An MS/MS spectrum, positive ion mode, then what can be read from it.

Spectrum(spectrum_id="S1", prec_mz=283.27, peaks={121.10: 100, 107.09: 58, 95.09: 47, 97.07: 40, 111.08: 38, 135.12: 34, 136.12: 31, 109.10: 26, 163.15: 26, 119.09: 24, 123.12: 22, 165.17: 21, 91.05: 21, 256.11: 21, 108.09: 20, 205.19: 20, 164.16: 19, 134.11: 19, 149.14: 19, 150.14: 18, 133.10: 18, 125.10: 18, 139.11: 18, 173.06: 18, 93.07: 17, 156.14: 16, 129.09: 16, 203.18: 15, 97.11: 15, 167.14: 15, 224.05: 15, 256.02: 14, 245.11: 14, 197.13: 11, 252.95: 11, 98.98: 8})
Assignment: Best ion formula, uncertain: C18H35O2+. A better scan would help confirm this. Retention 8.3 min.

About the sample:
Species: Homo sapiens
Mass spectrometer: maXis
Study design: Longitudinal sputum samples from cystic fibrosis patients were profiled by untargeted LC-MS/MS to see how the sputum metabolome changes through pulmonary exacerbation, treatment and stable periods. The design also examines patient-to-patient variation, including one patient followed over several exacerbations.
Sample metadata: method: Bruker maXis qTOF, positive mode, LC-MS/MS; clinical group: cystic fibrosis; extract: ethyl acetate then methanol; material: sputum
Project: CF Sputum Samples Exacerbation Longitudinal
